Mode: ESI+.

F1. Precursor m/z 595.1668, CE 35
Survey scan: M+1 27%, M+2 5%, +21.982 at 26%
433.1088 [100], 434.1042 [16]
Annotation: Tentative composition C27H31O15+. A better scan would help confirm this. RT 1459 s.
Assigned peaks: 433.1088 C21H21O10+

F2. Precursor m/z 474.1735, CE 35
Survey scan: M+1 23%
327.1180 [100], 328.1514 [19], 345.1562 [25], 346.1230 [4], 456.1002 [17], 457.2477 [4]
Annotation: Tentatively Folinic acid, Nc1nc(=O)c2c([nH]1)NCC(CNc1ccc(C(=O)NC(CCC(=O)O)C(=O)O)cc1)N2C=O (C20H23N7O7, [M+H]+). RT 1372 s.
Chance of each structure for C20H23N7O7 [M+H]+: Folinic acid, Nc1nc(=O)c2c([nH]1)NCC(CNc1ccc(C(=O)NC(CCC(=O)O)C(=O)O)cc1)N2C=O 61% | 10-Formyltetrahydrofolate, Nc1nc2c(c(=O)[nH]1)NC(CN(C=O)c1ccc(C(=O)NC(CCC(=O)O)C(=O)O)cc1)CN2 6% | none of these 33%
Assigned peaks: 345.1562 C17H21N4O4+

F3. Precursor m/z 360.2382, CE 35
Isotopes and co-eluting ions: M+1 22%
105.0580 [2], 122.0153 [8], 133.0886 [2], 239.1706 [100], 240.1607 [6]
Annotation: Tentative composition C19H30N5O2+. Much of the strong signal is not assigned to this ion. RT 1265 s.

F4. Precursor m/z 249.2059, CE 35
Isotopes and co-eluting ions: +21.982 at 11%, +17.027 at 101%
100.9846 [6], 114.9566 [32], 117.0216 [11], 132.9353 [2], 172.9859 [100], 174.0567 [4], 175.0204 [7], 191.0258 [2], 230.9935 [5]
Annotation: Likely inorganic or metal-containing ion. A better scan would help confirm this. RT 902 s.

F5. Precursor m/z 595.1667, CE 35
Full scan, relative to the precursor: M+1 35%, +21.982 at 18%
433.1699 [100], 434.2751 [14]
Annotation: Tentative composition C27H31O15+. A better scan would help confirm this. RT 1508 s.

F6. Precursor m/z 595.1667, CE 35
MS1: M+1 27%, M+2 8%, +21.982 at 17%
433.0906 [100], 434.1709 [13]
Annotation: Composition C27H31O15+; not identified further. Class: Flavonoids. A better scan would help confirm this. RT 1496 s.
Assigned peaks: 433.0906 C24H17O8+

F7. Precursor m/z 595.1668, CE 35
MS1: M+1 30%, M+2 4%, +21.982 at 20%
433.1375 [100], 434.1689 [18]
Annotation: Composition C27H31O15+; not identified further. Class: Flavonoids. A better scan would help confirm this. RT 1498 s.
Assigned peaks: 433.1375 C18H25O12+

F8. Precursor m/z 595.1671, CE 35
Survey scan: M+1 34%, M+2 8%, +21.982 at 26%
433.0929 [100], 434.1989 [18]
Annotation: Tentative composition C27H31O15+. A better scan would help confirm this. RT 1461 s.
Assigned peaks: 433.0929 C24H17O8+

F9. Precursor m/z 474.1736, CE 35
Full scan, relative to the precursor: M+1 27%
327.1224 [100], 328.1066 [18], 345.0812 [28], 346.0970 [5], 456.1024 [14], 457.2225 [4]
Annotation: Tentatively Folinic acid, Nc1nc(=O)c2c([nH]1)NCC(CNc1ccc(C(=O)NC(CCC(=O)O)C(=O)O)cc1)N2C=O (C20H23N7O7, [M+H]+). A better scan would help confirm this. RT 1374 s.
Chance of each structure for C20H23N7O7 [M+H]+: Folinic acid, Nc1nc(=O)c2c([nH]1)NCC(CNc1ccc(C(=O)NC(CCC(=O)O)C(=O)O)cc1)N2C=O 57% | 10-Formyltetrahydrofolate, Nc1nc2c(c(=O)[nH]1)NC(CN(C=O)c1ccc(C(=O)NC(CCC(=O)O)C(=O)O)cc1)CN2 4% | none of these 39%
Assigned peaks: 345.0812 C15H13N4O6+

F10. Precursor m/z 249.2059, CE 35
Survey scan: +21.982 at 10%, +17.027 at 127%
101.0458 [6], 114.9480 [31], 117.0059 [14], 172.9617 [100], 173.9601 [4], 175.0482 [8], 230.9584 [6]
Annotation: Likely inorganic or metal-containing ion. A better scan would help confirm this. RT 904 s.

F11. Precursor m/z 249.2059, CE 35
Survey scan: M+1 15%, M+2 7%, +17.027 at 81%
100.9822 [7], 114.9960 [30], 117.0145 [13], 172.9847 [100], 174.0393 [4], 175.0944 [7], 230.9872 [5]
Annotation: Likely inorganic or metal-containing ion. A better scan would help confirm this. RT 901 s.

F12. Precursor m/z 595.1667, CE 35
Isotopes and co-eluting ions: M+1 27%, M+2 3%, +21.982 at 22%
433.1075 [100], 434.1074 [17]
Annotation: Composition C27H31O15+; not identified further. A better scan would help confirm this. Much of the strong signal is not assigned to this ion. RT 1490 s.

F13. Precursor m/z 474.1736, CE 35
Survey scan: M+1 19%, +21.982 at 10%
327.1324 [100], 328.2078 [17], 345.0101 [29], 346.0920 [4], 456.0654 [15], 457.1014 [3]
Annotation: Tentatively Folinic acid, Nc1nc(=O)c2c([nH]1)NCC(CNc1ccc(C(=O)NC(CCC(=O)O)C(=O)O)cc1)N2C=O (C20H23N7O7, [M+H]+). A better scan would help confirm this. RT 1376 s.
Chance of each structure for C20H23N7O7 [M+H]+: Folinic acid, Nc1nc(=O)c2c([nH]1)NCC(CNc1ccc(C(=O)NC(CCC(=O)O)C(=O)O)cc1)N2C=O 57% | 10-Formyltetrahydrofolate, Nc1nc2c(c(=O)[nH]1)NC(CN(C=O)c1ccc(C(=O)NC(CCC(=O)O)C(=O)O)cc1)CN2 4% | none of these 39%

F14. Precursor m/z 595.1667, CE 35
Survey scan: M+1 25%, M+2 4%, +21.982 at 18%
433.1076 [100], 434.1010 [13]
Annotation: Composition C27H31O15+; not identified further. A better scan would help confirm this. Much of the strong signal is not assigned to this ion. RT 1491 s.

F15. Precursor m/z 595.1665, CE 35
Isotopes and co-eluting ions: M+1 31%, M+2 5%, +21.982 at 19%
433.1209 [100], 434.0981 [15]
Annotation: Tentative composition C27H31O15+. A better scan would help confirm this. RT 1507 s.

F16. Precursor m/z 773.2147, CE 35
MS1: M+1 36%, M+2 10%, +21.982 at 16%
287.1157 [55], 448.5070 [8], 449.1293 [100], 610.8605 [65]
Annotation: Tentative composition C33H41O21+. Much of the strong signal is not assigned to this ion. RT 1471 s.

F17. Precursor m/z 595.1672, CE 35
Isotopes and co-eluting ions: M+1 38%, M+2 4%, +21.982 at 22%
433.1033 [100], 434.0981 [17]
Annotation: Composition C27H31O15+; not identified further. A better scan would help confirm this. Much of the strong signal is not assigned to this ion. RT 1499 s.

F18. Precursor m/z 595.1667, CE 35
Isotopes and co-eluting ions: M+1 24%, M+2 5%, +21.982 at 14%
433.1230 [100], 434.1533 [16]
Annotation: Tentative composition C27H31O15+. A better scan would help confirm this. RT 1460 s.

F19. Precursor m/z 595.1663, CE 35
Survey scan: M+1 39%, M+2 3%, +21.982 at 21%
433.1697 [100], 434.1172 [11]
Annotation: Tentative composition C27H31O15+. A better scan would help confirm this. RT 1462 s.

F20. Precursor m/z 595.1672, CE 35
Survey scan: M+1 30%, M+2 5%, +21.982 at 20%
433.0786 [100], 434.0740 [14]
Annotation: Composition C27H31O15+; not identified further. Class: Flavonoids. A better scan would help confirm this. RT 1494 s.
Assigned peaks: 433.0786 C20H17O11+

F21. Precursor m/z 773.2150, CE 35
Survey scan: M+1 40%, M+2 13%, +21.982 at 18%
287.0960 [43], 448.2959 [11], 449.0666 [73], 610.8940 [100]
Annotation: Tentative composition C33H41O21+. Much of the strong signal is not assigned to this ion. RT 1449 s.

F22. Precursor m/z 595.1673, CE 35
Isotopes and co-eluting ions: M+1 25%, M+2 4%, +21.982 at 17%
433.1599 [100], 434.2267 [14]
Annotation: Tentative composition C27H31O15+. A better scan would help confirm this. Much of the strong signal is not assigned to this ion. RT 1506 s.

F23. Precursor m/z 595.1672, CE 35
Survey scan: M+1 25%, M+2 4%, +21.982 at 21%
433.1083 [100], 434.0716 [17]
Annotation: Composition C27H31O15+; not identified further. A better scan would help confirm this. Much of the strong signal is not assigned to this ion. RT 1493 s.

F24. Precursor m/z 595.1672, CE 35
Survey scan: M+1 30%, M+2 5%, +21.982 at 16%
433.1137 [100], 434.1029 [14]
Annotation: Composition C27H31O15+; not identified further. Class: Flavonoids. A better scan would help confirm this. RT 1500 s.
Assigned peaks: 433.1137 C21H21O10+

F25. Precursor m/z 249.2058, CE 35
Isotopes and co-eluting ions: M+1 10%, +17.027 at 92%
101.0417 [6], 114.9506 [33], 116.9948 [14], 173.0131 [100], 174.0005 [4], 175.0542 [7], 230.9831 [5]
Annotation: Likely inorganic or metal-containing ion. A better scan would help confirm this. RT 903 s.

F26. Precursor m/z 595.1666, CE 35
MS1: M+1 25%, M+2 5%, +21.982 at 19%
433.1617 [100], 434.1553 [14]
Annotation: Composition C27H31O15+; not identified further. Class: Flavonoids. A better scan would help confirm this. RT 1492 s.

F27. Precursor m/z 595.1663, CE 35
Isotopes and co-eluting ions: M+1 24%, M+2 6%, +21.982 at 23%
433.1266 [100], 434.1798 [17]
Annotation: Composition C27H31O15+; not identified further. Class: Flavonoids. A better scan would help confirm this. RT 1495 s.
Assigned peaks: 433.1266 C25H21O7+

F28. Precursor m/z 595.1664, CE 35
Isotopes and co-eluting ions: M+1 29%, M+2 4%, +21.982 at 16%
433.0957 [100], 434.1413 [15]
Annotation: Composition C27H31O15+; not identified further. Class: Flavonoids. A better scan would help confirm this. RT 1489 s.

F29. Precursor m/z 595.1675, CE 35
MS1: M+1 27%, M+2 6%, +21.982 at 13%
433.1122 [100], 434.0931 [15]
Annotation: Composition C27H31O15+; not identified further. Class: Flavonoids. A better scan would help confirm this. RT 1497 s.
Assigned peaks: 433.1122 C21H21O10+

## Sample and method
Listed for the study as a whole: Lotus japonicus, blank sample
Instrument: LTQ-FT (Thermo Fisher Scientific)
Sample metadata: tissue: flower; ecotype: MG-20; organism: Lotus japonicus
Data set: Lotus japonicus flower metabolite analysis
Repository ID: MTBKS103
